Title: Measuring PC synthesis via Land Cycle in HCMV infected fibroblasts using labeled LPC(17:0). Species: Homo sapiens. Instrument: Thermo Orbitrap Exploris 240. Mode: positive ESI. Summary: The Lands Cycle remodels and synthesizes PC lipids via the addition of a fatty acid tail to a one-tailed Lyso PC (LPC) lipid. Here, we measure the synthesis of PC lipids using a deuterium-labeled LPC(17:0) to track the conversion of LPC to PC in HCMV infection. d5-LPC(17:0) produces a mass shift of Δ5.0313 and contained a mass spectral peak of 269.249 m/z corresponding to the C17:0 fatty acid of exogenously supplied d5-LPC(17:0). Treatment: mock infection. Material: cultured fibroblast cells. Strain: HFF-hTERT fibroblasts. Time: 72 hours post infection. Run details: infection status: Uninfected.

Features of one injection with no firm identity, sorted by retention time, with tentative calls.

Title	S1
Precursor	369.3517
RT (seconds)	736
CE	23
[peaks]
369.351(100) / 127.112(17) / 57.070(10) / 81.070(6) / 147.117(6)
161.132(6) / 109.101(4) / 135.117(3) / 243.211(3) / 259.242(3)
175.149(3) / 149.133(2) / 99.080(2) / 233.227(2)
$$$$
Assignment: The ion is C27H45+.
Peaks:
369.351 precursor
259.242 C19H31+
243.211 C18H27+
233.227 C17H29+
175.149 C13H19+
161.132 C12H17+
149.133 C11H17+
147.117 C11H15+
135.117 C10H15+
109.101 C8H13+
81.070 C6H9+
57.070 C4H9+

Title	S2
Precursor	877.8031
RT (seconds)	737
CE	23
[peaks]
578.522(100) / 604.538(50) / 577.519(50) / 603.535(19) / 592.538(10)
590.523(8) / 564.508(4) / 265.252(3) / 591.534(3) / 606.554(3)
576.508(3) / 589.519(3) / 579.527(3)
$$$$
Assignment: The ion is C55H106NO6+. What was isolated is the M+1 isotope of that ion.

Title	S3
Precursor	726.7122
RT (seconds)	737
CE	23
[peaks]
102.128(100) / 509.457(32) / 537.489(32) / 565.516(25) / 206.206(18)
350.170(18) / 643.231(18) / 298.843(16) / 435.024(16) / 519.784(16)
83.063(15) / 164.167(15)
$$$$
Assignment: Best ion formula, uncertain: C49H92NO2+. This scan alone may not settle the call.

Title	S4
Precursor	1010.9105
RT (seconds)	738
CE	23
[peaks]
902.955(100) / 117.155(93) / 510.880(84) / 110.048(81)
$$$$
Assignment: Best ion formula, uncertain: C65H120NO6+. This scan alone may not settle the call. Much of the strong signal is not assigned to this ion.

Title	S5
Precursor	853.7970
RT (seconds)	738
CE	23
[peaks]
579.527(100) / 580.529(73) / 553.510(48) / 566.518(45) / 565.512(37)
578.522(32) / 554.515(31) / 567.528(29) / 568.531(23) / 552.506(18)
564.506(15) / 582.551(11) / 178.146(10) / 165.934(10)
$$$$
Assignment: Best ion formula, uncertain: C52H105N2O6+. Another ion of the same compound would help confirm this.

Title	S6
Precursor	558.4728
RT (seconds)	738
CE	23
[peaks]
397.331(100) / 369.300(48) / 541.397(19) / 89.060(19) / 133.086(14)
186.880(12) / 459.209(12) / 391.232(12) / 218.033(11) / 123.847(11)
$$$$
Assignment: Best ion formula, uncertain: C32H64NO6+.
Peaks:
397.331 C24H45O4+
369.300 C22H41O4+

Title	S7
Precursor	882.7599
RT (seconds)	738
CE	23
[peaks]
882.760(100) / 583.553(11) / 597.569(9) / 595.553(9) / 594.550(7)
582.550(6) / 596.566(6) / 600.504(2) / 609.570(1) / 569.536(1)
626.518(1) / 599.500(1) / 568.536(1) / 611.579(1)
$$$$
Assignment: The ion is C55H102NaO6+. What was isolated is the M+1 isotope of that ion.

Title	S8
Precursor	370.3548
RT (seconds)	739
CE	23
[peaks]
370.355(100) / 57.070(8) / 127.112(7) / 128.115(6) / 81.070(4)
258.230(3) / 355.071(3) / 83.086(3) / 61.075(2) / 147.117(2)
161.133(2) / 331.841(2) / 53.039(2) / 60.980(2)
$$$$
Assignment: The ion is C27H45+. What was isolated is the M+1 isotope of that ion.

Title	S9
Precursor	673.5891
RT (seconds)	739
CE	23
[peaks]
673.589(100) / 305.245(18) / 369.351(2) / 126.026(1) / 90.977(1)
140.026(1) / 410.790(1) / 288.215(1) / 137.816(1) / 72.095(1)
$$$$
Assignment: Candidate ion formulas, none certain: C45H78NaO2+ 0.26.

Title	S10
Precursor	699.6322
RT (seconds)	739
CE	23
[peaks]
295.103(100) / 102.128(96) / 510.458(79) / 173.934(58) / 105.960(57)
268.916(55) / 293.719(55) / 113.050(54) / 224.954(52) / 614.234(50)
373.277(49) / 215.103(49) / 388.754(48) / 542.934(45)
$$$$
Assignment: Best ion formula, uncertain: C42H84NO6+. What was isolated is the M+1 isotope of that ion. The spectrum may be mixed.

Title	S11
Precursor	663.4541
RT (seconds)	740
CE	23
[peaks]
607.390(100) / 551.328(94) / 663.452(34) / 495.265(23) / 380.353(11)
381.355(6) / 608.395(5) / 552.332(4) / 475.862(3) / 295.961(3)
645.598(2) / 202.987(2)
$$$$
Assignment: Likely Tris(2,4-di-tert-butylphenyl)phosphate, CC(C)(C)c1ccc(OP(=O)(Oc2ccc(C(C)(C)C)cc2C(C)(C)C)Oc2ccc(C(C)(C)C)cc2C(C)(C)C)c(C(C)(C)C)c1 (C42H63O4P, [M+H]+). Class: Organic phosphoric acids and derivatives.
Ranked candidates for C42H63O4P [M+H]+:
Tris(2,4-di-tert-butylphenyl)phosphate, CC(C)(C)c1ccc(OP(=O)(Oc2ccc(C(C)(C)C)cc2C(C)(C)C)Oc2ccc(C(C)(C)C)cc2C(C)(C)C)c(C(C)(C)C)c1 78%
something else 22%
Peaks:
663.452 precursor
607.390 C38H56O4P+ loss of C4H8
551.328 C34H48O4P+
495.265 C30H40O4P+

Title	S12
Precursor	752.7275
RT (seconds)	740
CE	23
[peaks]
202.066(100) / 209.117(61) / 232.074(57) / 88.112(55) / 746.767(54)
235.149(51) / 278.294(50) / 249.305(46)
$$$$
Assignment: Best ion formula, uncertain: C51H94NO2+. This scan alone may not settle the call.

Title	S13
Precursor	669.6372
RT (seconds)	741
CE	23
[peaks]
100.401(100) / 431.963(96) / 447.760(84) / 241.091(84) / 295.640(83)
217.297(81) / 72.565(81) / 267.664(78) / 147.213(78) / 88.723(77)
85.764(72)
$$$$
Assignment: Best ion formula, uncertain: C45H82NO2+. What was isolated is the M+1 isotope of that ion.

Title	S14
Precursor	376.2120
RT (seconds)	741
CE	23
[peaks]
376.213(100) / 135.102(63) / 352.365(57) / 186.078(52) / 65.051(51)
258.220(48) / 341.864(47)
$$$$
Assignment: Best ion formula, uncertain: C21H30NO5+. This scan alone may not settle the call.

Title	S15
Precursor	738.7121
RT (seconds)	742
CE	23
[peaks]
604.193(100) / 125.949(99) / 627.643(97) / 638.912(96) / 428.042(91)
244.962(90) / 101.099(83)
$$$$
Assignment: Best ion formula, uncertain: C50H92NO2+. This scan alone may not settle the call. Much of the strong signal is not assigned to this ion.

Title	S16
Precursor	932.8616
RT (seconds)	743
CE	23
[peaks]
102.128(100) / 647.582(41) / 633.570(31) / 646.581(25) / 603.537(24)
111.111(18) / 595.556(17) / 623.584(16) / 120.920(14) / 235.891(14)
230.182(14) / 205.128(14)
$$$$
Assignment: The ion is C59H114NO6+. This scan alone may not settle the call.

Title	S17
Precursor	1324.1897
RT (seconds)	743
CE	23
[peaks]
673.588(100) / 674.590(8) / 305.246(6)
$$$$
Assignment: Best ion formula, uncertain: C90H156NaO4+. Much of the strong signal is not assigned to this ion.

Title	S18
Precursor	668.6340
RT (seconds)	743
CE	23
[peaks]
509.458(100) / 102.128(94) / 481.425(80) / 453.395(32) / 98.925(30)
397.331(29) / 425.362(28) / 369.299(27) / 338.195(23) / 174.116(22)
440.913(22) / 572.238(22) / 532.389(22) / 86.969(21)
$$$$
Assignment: The ion is C45H82NO2+. This scan alone may not settle the call.

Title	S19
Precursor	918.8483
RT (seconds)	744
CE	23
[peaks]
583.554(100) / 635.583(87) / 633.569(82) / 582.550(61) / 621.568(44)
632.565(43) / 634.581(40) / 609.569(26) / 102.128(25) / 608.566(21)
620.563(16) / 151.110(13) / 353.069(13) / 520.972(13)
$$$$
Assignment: Best ion formula, uncertain: C58H112NO6+. This scan alone may not settle the call.
Peaks:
633.569 C40H75NO4+•

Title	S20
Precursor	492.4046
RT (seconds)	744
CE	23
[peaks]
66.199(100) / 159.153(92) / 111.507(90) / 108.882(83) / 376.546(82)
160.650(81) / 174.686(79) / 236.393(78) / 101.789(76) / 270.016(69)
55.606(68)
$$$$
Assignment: Best ion formula, uncertain: C30H54NO4+. This scan alone may not settle the call. Much of the strong signal is not assigned to this ion.

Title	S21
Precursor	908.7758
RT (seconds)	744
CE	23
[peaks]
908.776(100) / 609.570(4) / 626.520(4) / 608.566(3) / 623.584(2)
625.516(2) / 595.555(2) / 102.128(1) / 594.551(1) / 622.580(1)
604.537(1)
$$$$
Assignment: The ion is C57H104NaO6+. What was isolated is the M+1 isotope of that ion.

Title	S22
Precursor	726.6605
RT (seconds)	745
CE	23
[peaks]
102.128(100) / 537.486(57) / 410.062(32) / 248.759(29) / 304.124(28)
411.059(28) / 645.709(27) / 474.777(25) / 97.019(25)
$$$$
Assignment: Best ion formula, uncertain: C44H88NO6+.

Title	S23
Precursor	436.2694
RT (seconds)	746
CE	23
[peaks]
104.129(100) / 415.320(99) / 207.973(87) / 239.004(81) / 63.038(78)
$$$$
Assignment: Best ion formula, uncertain: C24H38NO6+. This scan alone may not settle the call. Much of the strong signal is not assigned to this ion.

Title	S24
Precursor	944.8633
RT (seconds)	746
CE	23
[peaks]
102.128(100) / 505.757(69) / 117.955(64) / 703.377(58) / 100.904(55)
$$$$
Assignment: Best ion formula, uncertain: C60H114NO6+.

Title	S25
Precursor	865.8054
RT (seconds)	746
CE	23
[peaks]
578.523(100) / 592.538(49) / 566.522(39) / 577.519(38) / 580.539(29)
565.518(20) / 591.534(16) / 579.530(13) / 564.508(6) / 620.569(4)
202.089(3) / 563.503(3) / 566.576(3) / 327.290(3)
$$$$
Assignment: The ion is C54H106NO6+. What was isolated is the M+1 isotope of that ion.

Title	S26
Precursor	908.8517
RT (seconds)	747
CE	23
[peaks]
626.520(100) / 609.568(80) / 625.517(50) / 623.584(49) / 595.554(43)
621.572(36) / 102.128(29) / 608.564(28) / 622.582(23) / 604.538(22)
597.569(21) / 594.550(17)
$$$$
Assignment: Best ion formula, uncertain: C57H112NO6+. What was isolated is the M+2 isotope of that ion. The spectrum may be mixed.

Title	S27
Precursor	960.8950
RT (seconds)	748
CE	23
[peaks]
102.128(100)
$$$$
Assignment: Best ion formula, uncertain: C61H118NO6+.

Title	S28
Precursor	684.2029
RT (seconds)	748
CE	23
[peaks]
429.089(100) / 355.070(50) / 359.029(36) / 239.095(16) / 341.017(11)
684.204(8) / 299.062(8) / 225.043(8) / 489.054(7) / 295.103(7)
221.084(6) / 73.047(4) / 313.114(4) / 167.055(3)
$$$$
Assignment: Reads as siloxane background ion.

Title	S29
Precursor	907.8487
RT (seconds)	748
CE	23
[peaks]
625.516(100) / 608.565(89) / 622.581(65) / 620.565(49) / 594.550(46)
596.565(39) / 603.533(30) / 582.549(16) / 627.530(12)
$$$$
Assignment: Best ion formula, uncertain: C57H112NO6+. What was isolated is the M+1 isotope of that ion. The spectrum may be mixed.
